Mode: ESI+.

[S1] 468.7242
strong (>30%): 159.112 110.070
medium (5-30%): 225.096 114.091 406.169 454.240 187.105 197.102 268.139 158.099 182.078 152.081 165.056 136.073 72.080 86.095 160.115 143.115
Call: Fragments with one fitting formula: 159.112 C7H15N2O2+, 152.081 C7H10N3O+, 114.091 C6H12NO+, 110.070 C5H8N3+, 72.080 C4H10N+. Commonly read as 110.070 (histidine immonium), though other structures fit. Retention time: 162 s.

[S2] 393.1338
strong (>30%): 179.034
medium (5-30%): 195.064 287.091 107.051 197.045 299.090 180.036 355.263 147.041 149.023 301.108 153.053 167.033 183.062 347.175 288.094
weak (<5%): 300.092 241.191
Call: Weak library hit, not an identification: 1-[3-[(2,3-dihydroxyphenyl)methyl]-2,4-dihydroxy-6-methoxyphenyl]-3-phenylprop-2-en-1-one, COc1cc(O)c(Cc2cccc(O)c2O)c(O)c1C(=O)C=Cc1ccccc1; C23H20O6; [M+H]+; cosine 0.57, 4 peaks. Retention time: 348 s.

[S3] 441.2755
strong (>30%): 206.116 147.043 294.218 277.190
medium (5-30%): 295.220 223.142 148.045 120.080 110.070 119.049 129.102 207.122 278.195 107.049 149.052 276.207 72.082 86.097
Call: Fragments with one fitting formula: 120.080 C8H10N+, 107.049 C7H7O+, 86.097 C5H12N+. Retention time: 181 s.

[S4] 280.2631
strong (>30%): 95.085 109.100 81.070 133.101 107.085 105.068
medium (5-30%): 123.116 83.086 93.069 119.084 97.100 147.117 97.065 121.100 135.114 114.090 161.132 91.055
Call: A weak lead: FA 18:2 amide, C18H33NO, [M+H]+. Retention time: 450 s.
Assigned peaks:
m/z 147.117 C11H15+
m/z 133.101 C10H13+
m/z 123.116 C9H15+
m/z 121.100 C9H13+
m/z 119.084 C9H11+
m/z 114.090 C6H12NO+
m/z 109.100 C8H13+
m/z 107.085 C8H11+
m/z 97.100 C7H13+
m/z 97.065 C6H9O+
m/z 95.085 C7H11+
m/z 93.069 C7H9+
m/z 83.086 C6H11+
m/z 81.070 C6H9+

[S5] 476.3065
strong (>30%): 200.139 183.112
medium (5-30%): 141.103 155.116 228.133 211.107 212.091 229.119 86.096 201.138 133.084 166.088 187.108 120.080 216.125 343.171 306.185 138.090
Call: Best ion formula, uncertain: C20H46NO11+. A better scan would help confirm this. Some main peaks are unassigned, so the spectrum may be mixed. Retention time: 188 s.

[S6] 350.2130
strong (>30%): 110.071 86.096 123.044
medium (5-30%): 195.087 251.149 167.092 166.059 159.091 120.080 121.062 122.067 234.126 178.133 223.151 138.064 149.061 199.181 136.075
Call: Fragments with one fitting formula: 123.044 C7H7O2+, 120.080 C8H10N+, 110.071 C5H8N3+, 86.096 C5H12N+. Commonly read as 110.071 (histidine immonium), 86.096 (leucine or isoleucine immonium), though other structures fit. Retention time: 210 s.

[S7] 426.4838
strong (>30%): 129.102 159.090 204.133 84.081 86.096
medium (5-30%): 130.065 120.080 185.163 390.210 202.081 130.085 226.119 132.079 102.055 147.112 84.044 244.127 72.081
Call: Fragments with one fitting formula: 159.090 C10H11N2+, 147.112 C6H15N2O2+, 132.079 C9H10N+, 130.065 C9H8N+, 129.102 C6H13N2O+, 120.080 C8H10N+, 102.055 C4H8NO2+, 86.096 C5H12N+, 84.081 C5H10N+, 84.044 C4H6NO+, 72.081 C4H10N+. Commonly read as 159.090 (tryptophan immonium), 130.065 (indole methylene), 120.080 (phenylalanine immonium), though other structures fit. Retention time: 179 s.

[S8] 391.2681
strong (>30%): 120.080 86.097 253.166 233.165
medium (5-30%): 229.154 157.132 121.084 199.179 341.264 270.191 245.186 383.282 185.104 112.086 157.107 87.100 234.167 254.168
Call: Best ion formula, uncertain: C21H35N4O3+. Retention time: 228 s.
Assigned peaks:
m/z 253.166 C14H23NO3+•
m/z 245.186 C12H25N2O3+
m/z 229.154 C11H21N2O3+
m/z 199.179 C11H23N2O+
m/z 157.107 C6H13N4O+
m/z 120.080 C8H10N+
m/z 112.086 C5H10N3+
m/z 86.097 C5H12N+
Chance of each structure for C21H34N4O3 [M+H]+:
CC(C)CC(NC(=O)C(CC(C)C)NC(=O)C(N)Cc1ccccc1)C(N)=O 8%
CC(C)CC(N)C(=O)NC(CC(C)C)C(=O)NC(Cc1ccccc1)C(N)=O 5%
other 87%

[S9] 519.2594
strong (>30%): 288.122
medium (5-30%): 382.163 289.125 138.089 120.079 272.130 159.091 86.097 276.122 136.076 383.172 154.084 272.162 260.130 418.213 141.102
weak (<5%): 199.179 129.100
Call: Fragments with one fitting formula: 141.102 C7H13N2O+, 136.076 C8H10NO+, 86.097 C5H12N+. Retention time: 225 s.

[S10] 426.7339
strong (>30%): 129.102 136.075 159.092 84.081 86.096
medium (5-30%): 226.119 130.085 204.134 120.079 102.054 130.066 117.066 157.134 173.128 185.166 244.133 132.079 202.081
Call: Fragments with one fitting formula: 157.134 C8H17N2O+, 102.054 C4H8NO2+, 86.096 C5H12N+, 84.081 C5H10N+. Commonly read as 86.096 (leucine or isoleucine immonium), 84.081 (lysine or pipecolate immonium), though other structures fit. Retention time: 177 s.

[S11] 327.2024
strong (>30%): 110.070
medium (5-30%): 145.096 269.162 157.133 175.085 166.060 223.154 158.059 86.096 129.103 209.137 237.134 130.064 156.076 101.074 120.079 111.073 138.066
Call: Fragments with one fitting formula: 157.133 C8H17N2O+, 145.096 C6H13N2O2+, 130.064 C9H8N+, 120.079 C8H10N+, 110.070 C5H8N3+, 86.096 C5H12N+. Commonly read as 110.070 (histidine immonium), though other structures fit. Formula candidates: C15H27N4O4+ 0.38. Retention time: 192 s.

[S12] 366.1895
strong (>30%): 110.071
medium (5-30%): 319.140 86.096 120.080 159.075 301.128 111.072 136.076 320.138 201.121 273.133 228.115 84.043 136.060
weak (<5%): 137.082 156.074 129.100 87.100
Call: Fragments with one fitting formula: 136.076 C8H10NO+, 120.080 C8H10N+, 86.096 C5H12N+. Commonly read as 120.080 (phenylalanine immonium), 86.096 (leucine or isoleucine immonium), though other structures fit. Retention time: 181 s.

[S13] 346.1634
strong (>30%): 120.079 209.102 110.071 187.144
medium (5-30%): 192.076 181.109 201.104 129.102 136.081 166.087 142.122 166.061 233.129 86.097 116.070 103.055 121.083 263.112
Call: Fragments with one fitting formula: 142.122 C8H16NO+, 129.102 C6H13N2O+, 120.079 C8H10N+, 116.070 C5H10NO2+, 86.097 C5H12N+. Commonly read as 120.079 (phenylalanine immonium), though other structures fit. Retention time: 176 s.

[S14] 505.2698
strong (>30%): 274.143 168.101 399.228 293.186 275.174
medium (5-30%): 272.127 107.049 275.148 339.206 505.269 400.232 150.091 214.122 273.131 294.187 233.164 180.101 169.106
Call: Likely formula C30H36N2O5 ([M+H]+, ion C30H37N2O5+). Retention time: 246 s.
Assigned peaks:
m/z 505.269 precursor
m/z 339.206 C21H27N2O2+
m/z 293.186 C16H25N2O3+
m/z 275.174 C16H23N2O2+
m/z 274.143 C16H20NO3+
m/z 272.127 C16H18NO3+
m/z 233.164 C14H21N2O+
m/z 214.122 C14H16NO+
m/z 180.101 C10H14NO2+
m/z 168.101 C9H14NO2+
m/z 150.091 C9H12NO+
m/z 107.049 C7H7O+

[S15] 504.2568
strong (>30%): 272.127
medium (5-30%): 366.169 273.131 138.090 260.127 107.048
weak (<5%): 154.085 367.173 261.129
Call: Formula candidates: C25H39NNaO8+ 0.16. Retention time: 241 s.

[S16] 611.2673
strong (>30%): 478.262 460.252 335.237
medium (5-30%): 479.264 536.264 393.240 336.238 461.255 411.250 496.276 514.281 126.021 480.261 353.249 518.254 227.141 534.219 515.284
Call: Likely formula C26H43NO10S2 ([M+NH4]+, ion C26H47N2O10S2+). Retention time: 227 s.
Assigned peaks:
m/z 536.264 C25H44O10S+•
m/z 534.219 C24H40NO8S2+
m/z 514.281 C26H44NO7S+
m/z 480.261 C22H42NO8S+
m/z 393.240 C18H37N2O5S+
m/z 353.249 C21H37O2S+
m/z 335.237 C24H31O+
m/z 126.021 C2H8NO3S+

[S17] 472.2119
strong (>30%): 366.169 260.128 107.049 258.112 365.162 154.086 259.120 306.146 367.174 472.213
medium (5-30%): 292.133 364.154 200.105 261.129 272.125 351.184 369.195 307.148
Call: Fragments with one fitting formula: 154.086 C8H12NO2+, 107.049 C7H7O+. Retention time: 244 s.

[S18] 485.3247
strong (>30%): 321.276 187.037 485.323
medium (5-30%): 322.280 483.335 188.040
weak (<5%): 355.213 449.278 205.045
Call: Best ion formula, uncertain: C28H46NaO5+. Retention time: 446 s.
Assigned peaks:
m/z 485.323 precursor
m/z 187.037 C11H7O3+

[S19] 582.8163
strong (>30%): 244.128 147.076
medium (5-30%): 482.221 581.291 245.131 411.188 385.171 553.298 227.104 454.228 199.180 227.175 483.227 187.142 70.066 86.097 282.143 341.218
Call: Fragments with one fitting formula: 147.076 C5H11N2O3+, 86.097 C5H12N+. Retention time: 191 s.

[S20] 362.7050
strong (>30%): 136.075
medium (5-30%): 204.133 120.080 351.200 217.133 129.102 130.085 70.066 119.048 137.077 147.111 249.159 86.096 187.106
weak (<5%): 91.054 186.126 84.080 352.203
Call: Fragments with one fitting formula: 147.111 C6H15N2O2+, 129.102 C6H13N2O+, 120.080 C8H10N+, 86.096 C5H12N+, 70.066 C4H8N+. Commonly read as 120.080 (phenylalanine immonium), though other structures fit. Retention time: 192 s.

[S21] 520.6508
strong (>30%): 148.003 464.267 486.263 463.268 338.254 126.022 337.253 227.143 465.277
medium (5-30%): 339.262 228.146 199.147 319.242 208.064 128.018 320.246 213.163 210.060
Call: No annotation. Retention time: 262 s.

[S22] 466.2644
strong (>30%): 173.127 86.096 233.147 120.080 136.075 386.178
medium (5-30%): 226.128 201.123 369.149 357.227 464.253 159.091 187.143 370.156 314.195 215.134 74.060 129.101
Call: Best ion formula, uncertain: C20H37N5NaO6+. Another ion of the same compound would help confirm this. Retention time: 186 s.
Assigned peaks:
m/z 187.143 C9H19N2O2+
m/z 173.127 C8H17N2O2+
m/z 159.091 C10H11N2+
m/z 136.075 C8H10NO+
m/z 129.101 C6H13N2O+
m/z 120.080 C8H10N+
m/z 86.096 C5H12N+
m/z 74.060 C3H8NO+

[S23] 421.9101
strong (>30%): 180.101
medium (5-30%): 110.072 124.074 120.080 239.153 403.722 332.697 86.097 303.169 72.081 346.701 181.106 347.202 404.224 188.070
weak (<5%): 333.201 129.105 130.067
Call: Fragments with one fitting formula: 120.080 C8H10N+, 86.097 C5H12N+, 72.081 C4H10N+. Retention time: 215 s.

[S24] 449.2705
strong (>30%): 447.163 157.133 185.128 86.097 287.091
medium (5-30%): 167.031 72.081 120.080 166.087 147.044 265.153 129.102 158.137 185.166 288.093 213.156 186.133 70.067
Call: Fragments with one fitting formula: 157.133 C8H17N2O+, 129.102 C6H13N2O+, 120.080 C8H10N+, 86.097 C5H12N+, 72.081 C4H10N+. Commonly read as 120.080 (phenylalanine immonium), 86.097 (leucine or isoleucine immonium), though other structures fit. Retention time: 219 s.

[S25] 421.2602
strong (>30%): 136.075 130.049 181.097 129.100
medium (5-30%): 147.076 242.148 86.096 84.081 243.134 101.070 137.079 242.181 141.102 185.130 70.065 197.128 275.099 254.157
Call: Fragments with one fitting formula: 147.076 C5H11N2O3+, 141.102 C7H13N2O+, 136.075 C8H10NO+, 130.049 C5H8NO3+, 101.070 C4H9N2O+, 86.096 C5H12N+, 84.081 C5H10N+, 70.065 C4H8N+. Commonly read as 136.075 (tyrosine immonium), though other structures fit. Retention time: 172 s.

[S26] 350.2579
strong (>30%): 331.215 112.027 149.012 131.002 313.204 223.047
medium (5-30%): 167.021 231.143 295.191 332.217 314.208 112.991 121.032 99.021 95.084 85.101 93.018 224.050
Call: Fragments with one fitting formula: 95.084 C7H11+, 85.101 C6H13+. Retention time: 470 s.

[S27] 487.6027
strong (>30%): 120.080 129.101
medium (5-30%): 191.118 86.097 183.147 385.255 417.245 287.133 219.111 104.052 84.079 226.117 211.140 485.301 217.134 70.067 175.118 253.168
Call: Fragments with one fitting formula: 120.080 C8H10N+, 86.097 C5H12N+. Commonly read as 120.080 (phenylalanine immonium), 86.097 (leucine or isoleucine immonium), though other structures fit. Retention time: 225 s.

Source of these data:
Organism: Mus musculus
MS platform: impact
Method: C18 RP-UHPLC, Bruker Maxis Impact, positive mode LC-MS/MS
